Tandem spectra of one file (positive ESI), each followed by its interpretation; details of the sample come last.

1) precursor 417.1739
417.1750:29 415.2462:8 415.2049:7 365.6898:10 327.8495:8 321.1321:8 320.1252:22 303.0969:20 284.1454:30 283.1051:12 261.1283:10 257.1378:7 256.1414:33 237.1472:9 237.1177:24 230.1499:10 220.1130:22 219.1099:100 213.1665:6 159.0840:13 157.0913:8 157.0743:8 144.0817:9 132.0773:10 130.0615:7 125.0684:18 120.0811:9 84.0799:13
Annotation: Tentatively O=C(O)CC(NC(=O)C(Cc1c[nH]c2ccccc12)NC(=O)C1CCCN1)C(=O)O or a related isomer (C20H24N4O6, [M+H]+). A better scan would help confirm this. Elutes at 92 s.
Peaks: 84.0799 = C5H10N+; 130.0615 = C4H8N3O2+; 132.0773 = C4H10N3O2+; 157.0743 = C10H9N2+; 230.1499 = C10H20N3O3+; 237.1177 = C7H17N4O5+; 237.1472 = C14H21O3+; 256.1414 = C12H20N2O4+•; 283.1051 = C16H15N2O3+; 284.1454 = C12H20N4O4+•; 303.0969 = C15H15N2O5+; 417.1750 = C20H25N4O6+ (precursor)
Ranked candidates for C20H24N4O6 [M+H]+: O=C(O)CC(NC(=O)C(Cc1c[nH]c2ccccc12)NC(=O)C1CCCN1)C(=O)O: 68%; something else: 32%

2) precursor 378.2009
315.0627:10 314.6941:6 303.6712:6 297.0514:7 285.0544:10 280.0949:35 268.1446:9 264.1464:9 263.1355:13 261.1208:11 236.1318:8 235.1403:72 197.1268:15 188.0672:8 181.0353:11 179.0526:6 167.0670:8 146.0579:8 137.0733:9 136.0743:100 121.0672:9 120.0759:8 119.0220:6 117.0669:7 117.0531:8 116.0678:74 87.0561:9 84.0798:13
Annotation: Likely formula C19H27N3O5 ([M+H]+, ion C19H28N3O5+). Elutes at 94 s.
Peaks: 84.0798 = C5H10N+; 87.0561 = C3H7N2O+; 136.0743 = C8H10NO+; 167.0670 = C4H11N2O5+; 181.0353 = C8H7NO4+•; 197.1268 = C10H17N2O2+; 261.1208 = C14H17N2O3+; 268.1446 = C16H18N3O+
Ranked candidates for C19H27N3O5 [M+H]+: Val-Tyr-Pro, CC(C)C(N)C(=O)NC(Cc1ccc(O)cc1)C(=O)N1CCCC1C(=O)O: 30%; Tyr-Val-Pro, CC(C)C(NC(=O)C(N)Cc1ccc(O)cc1)C(=O)N1CCCC1C(=O)O: 22%; something else: 48%

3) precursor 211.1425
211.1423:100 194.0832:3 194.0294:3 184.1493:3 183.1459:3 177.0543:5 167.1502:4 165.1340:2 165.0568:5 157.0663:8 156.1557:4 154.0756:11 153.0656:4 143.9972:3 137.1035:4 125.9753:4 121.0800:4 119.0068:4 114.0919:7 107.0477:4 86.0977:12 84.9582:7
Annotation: Composition C11H19N2O2+; not identified further. A better scan would help confirm this. Elutes at 94 s.

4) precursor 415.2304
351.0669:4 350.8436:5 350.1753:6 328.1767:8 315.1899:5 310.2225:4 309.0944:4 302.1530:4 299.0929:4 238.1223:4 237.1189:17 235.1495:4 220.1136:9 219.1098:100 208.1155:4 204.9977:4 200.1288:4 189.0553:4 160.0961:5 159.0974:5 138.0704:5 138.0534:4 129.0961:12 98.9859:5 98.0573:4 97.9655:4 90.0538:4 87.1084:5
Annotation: Tentative composition C20H32N4NaO4+. Another ion of the same compound would help confirm this. Elutes at 95 s.
Peaks: 90.0538 = C3H8NO2+; 98.0573 = C3H9NNaO+; 160.0961 = C7H14NO3+; 200.1288 = C10H18NO3+; 237.1189 = C10H18N2NaO3+

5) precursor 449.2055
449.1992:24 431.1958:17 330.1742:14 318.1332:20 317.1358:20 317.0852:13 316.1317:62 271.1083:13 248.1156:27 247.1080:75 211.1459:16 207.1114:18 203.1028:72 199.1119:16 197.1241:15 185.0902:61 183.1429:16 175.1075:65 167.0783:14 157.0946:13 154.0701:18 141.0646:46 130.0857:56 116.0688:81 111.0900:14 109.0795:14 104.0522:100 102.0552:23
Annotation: [M+H]+ of C18H32N4O7S; probably CSCCC(NC(=O)C(NC(=O)C(N)C(C)O)C(C)O)C(=O)N1CCCC1C(=O)O or a near isomer. Likely class: Carboxylic acids and derivatives. Elutes at 96 s.
Peaks: 102.0552 = C4H8NO2+; 104.0522 = C4H10NS+; 130.0857 = C6H12NO2+; 141.0646 = C6H9N2O2+; 154.0701 = C4H12NO5+; 175.1075 = C7H15N2O3+; 185.0902 = C8H13N2O3+; 197.1241 = C5H17N4O4+; 199.1119 = C14H15O+; 203.1028 = C8H15N2O4+; 207.1114 = C11H15N2O2+; 211.1459 = C16H19+; 316.1317 = C13H22N3O4S+; 330.1742 = C16H28NO4S+; 431.1958 = C18H31N4O6S+
Ranked candidates for C18H32N4O7S [M+H]+: CSCCC(NC(=O)C(NC(=O)C(N)C(C)O)C(C)O)C(=O)N1CCCC1C(=O)O: 74%; something else: 26%

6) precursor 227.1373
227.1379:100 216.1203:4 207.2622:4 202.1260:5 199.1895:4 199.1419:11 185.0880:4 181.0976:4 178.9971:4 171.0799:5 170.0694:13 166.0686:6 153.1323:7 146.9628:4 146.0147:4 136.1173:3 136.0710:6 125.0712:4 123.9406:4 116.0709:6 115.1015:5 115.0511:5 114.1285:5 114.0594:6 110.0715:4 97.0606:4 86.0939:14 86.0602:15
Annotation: Composition C11H19N2O3+; not identified further. A better scan would help confirm this. Elutes at 97 s.

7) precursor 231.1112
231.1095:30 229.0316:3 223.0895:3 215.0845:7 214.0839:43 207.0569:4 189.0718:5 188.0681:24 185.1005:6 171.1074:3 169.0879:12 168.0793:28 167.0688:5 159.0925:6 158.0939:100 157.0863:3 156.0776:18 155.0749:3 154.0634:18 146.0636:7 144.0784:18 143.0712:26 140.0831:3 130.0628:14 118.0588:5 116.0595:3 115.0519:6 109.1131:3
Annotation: Tentative composition C13H15N2O2+. A better scan would help confirm this. Much of the strong signal is not assigned to this ion. Elutes at 98 s.

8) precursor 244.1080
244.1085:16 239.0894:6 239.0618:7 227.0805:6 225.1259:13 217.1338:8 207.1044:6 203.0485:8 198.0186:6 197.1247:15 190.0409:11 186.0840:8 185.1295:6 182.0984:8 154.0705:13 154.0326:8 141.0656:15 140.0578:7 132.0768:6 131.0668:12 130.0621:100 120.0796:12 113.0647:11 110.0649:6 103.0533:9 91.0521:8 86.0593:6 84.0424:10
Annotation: Likely formula C13H13N3O2 ([M+H]+, ion C13H14N3O2+). Elutes at 100 s.

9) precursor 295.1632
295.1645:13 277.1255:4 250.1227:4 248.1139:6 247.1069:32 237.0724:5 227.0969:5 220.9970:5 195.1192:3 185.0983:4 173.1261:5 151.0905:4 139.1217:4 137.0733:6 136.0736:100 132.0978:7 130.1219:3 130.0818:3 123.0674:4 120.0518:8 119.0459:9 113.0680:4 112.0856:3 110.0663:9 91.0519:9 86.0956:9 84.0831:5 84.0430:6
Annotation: Tentatively H-Tyr-Leu-OH, CC(C)CC(NC(=O)C(N)Cc1ccc(O)cc1)C(=O)O or a related isomer (C15H22N2O4, [M+H]+). Elutes at 103 s.
Peaks: 84.0430 = C4H6NO+; 86.0956 = C5H12N+; 119.0459 = C3H7N2O3+; 139.1217 = C8H15N2+; 247.1069 = C13H15N2O3+; 295.1645 = C15H23N2O4+ (precursor)
Ranked candidates for C15H22N2O4 [M+H]+: H-Tyr-Leu-OH, CC(C)CC(NC(=O)C(N)Cc1ccc(O)cc1)C(=O)O: 14%; H-Tyr-Ile-OH, CCC(C)C(NC(=O)C(N)Cc1ccc(O)cc1)C(=O)O: 4%; something else: 82%

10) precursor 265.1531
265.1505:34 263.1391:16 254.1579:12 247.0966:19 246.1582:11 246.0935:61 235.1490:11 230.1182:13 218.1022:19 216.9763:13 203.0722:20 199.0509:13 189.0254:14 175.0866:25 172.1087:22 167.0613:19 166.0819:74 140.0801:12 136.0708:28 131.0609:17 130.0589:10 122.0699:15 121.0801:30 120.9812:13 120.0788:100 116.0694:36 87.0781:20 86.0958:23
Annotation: Composition C14H21N2O3+; not identified further. A better scan would help confirm this. Much of the strong signal is not assigned to this ion. Elutes at 106 s.

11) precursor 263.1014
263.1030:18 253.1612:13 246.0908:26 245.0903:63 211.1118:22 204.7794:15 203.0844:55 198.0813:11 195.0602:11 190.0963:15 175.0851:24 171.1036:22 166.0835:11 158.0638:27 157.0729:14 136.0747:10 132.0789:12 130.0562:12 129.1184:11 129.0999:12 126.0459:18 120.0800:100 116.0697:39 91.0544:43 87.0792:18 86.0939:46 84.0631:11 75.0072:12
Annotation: Likely formula C13H14N2O4 ([M+H]+, ion C13H15N2O4+). A better scan would help confirm this. Elutes at 107 s.
Peaks: 75.0072 = C2H3O3+; 87.0792 = C5H11O+; 91.0544 = C7H7+; 116.0697 = C5H10NO2+; 126.0459 = C10H6+•; 136.0747 = C8H10NO+; 171.1036 = C12H13N+•; 175.0851 = C10H11N2O+; 245.0903 = C13H13N2O3+; 263.1030 = C13H15N2O4+ (precursor)
Ranked candidates for C13H14N2O4 [M+H]+: O=C(O)CC1NC(=O)C(Cc2ccccc2)NC1=O: 12%; CC1(c2ccccc2)NC(=O)N(CCC(=O)O)C1=O: 3%; something else: 85%

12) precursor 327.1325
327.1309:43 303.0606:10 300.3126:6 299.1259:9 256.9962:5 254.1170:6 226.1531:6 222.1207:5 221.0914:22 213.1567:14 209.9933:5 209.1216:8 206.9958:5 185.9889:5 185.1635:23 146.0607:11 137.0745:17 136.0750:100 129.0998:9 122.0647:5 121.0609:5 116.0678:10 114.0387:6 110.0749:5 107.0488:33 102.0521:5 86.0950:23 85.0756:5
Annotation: [M+H]+ of C18H18N2O4; probably O=C1NC(Cc2ccc(O)cc2)C(=O)NC1Cc1ccc(O)cc1 or a near isomer. Elutes at 113 s.
Peaks: 85.0756 = C4H9N2+; 86.0950 = C5H12N+; 107.0488 = C7H7O+; 121.0609 = C3H9N2O3+; 136.0750 = C8H10NO+; 146.0607 = C9H8NO+; 221.0914 = C11H13N2O3+; 254.1170 = C16H16NO2+; 327.1309 = C18H19N2O4+ (precursor)
Ranked candidates for C18H18N2O4 [M+H]+: O=C1NC(Cc2ccc(O)cc2)C(=O)NC1Cc1ccc(O)cc1: 74%; something else: 26%

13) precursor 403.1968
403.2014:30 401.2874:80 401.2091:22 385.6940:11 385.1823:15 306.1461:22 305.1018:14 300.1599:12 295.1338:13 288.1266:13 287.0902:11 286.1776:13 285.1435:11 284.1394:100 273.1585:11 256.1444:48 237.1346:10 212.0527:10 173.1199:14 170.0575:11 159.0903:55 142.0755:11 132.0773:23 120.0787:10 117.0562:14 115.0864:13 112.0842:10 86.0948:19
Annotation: Likely formula C20H26N4O5 ([M+H]+, ion C20H27N4O5+). Elutes at 114 s.
Peaks: 115.0864 = C5H11N2O+; 117.0562 = C8H7N+•; 132.0773 = C4H10N3O2+; 159.0903 = C10H11N2+; 173.1199 = C12H15N+•; 212.0527 = C7H8N4O4+•; 237.1346 = C11H17N4O2+; 256.1444 = C15H18N3O+; 273.1585 = C16H21N2O2+; 284.1394 = C16H18N3O2+; 288.1266 = C19H16N2O+•; 300.1599 = C18H22NO3+; 305.1018 = C17H13N4O2+
Ranked candidates for C20H26N4O5 [M+H]+: CC(O)C(NC(=O)C(Cc1c[nH]c2ccccc12)NC(=O)C1CCCN1)C(=O)O: 38%; CC(O)C(NC(=O)C1CCCN1C(=O)C(N)Cc1c[nH]c2ccccc12)C(=O)O: 21%; COC(=O)C(C)NC(=O)C(C)NC(=O)C(Cc1c[nH]c2ccccc12)NC(C)=O: 3%; something else: 38%

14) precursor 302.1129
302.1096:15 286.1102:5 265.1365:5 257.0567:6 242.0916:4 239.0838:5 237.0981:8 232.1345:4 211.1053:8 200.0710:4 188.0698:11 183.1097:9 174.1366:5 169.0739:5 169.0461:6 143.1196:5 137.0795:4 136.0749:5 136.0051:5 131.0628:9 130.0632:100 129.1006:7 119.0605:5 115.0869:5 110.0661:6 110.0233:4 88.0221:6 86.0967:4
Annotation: Likely formula C15H15N3O4 ([M+H]+, ion C15H16N3O4+). A better scan would help confirm this. Elutes at 115 s.
Peaks: 110.0233 = C5H4NO2+; 115.0869 = C5H11N2O+; 119.0605 = C7H7N2+; 136.0749 = C8H10NO+; 188.0698 = C11H10NO2+; 200.0710 = C12H10NO2+; 257.0567 = C13H9N2O4+; 302.1096 = C15H16N3O4+ (precursor)

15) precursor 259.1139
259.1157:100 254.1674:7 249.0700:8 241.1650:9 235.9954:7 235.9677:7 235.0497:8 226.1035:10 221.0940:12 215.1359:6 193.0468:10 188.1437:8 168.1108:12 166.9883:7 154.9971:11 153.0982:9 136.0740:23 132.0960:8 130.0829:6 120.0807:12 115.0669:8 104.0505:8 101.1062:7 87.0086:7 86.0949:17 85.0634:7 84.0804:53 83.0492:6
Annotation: By mass alone: 101.1062 C5H13N2+, 87.0086 C3H3O3+. Elutes at 116 s.

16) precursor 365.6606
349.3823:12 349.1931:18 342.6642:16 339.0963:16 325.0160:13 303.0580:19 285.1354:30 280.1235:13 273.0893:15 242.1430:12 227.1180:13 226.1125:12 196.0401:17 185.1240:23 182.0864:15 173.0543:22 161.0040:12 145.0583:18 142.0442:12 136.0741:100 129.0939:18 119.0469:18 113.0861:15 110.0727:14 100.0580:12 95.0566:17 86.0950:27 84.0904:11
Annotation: By mass alone: 86.0950 C5H12N+. Commonly read as 86.0950 (leucine or isoleucine immonium), though other structures fit. Elutes at 116 s.

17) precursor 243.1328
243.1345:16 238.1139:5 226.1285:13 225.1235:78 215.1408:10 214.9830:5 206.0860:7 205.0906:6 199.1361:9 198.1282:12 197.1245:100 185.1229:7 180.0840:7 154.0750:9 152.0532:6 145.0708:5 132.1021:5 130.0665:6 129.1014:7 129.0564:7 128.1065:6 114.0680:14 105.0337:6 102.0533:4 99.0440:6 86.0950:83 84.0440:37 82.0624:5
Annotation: Likely formula C11H18N2O4 ([M+H]+, ion C11H19N2O4+). A better scan would help confirm this. Elutes at 118 s.
Peaks: 84.0440 = C4H6NO+; 86.0950 = C5H12N+; 99.0440 = C5H7O2+; 105.0337 = C7H5O+; 128.1065 = C7H14NO+; 129.1014 = C6H13N2O+; 132.1021 = C6H14NO2+; 225.1235 = C11H17N2O3+; 243.1345 = C11H19N2O4+ (precursor)

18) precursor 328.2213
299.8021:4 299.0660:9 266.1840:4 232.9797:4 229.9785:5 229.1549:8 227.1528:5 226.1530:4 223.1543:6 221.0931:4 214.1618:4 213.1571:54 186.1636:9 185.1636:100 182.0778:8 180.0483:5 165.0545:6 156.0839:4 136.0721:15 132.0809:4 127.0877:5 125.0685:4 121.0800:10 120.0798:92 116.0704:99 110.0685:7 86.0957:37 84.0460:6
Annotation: Tentatively Ile-Val-Pro, CCC(C)C(N)C(=O)NC(C(=O)N1CCCC1C(=O)O)C(C)C or a related isomer (C16H29N3O4, [M+H]+). Elutes at 120 s.
Peaks: 86.0957 = C5H12N+; 116.0704 = C5H10NO2+; 136.0721 = C3H10N3O3+; 165.0545 = C9H9O3+; 185.1636 = C10H21N2O+; 226.1530 = C11H20N3O2+; 227.1528 = C15H19N2+; 229.1549 = C11H21N2O3+; 266.1840 = C14H24N3O2+
Ranked candidates for C16H29N3O4 [M+H]+: Val-Leu-Pro, CC(C)CC(NC(=O)C(N)C(C)C)C(=O)N1CCCC1C(=O)O: 29%; Val-Ile-Pro, CCC(C)C(NC(=O)C(N)C(C)C)C(=O)N1CCCC1C(=O)O: 14%; Ile-Val-Pro, CCC(C)C(N)C(=O)NC(C(=O)N1CCCC1C(=O)O)C(C)C: 6%; Leu-Val-Pro, CC(C)CC(N)C(=O)NC(C(=O)N1CCCC1C(=O)O)C(C)C: 5%; something else: 46%

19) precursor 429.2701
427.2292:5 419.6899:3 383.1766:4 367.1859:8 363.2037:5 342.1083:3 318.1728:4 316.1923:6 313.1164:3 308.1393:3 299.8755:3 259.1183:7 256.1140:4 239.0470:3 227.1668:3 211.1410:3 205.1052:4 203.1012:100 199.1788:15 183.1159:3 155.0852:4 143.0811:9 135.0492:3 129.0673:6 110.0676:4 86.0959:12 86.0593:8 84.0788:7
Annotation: Tentative composition C20H37N4O6+. Elutes at 120 s.
Peaks: 86.0593 = C4H8NO+; 86.0959 = C5H12N+; 143.0811 = C6H11N2O2+; 199.1788 = C11H23N2O+; 203.1012 = C8H15N2O4+; 259.1183 = C12H19O6+; 316.1923 = C19H26NO3+; 363.2037 = C18H27N4O4+

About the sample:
Study organism: Homo sapiens
Mass spectrometer: maXis
Preparation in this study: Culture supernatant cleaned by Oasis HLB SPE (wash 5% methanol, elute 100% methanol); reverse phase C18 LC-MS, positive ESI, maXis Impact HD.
Sample metadata: medium: reinforced clostridial medium; strain: Propionibacterium acnes HL067PA1; setting: anaerobic; extract: SPE, 100% methanol elution; material: culture supernatant; method: C18 reverse phase, positive ESI, maXis Impact HD
Project: HMP cultures full set
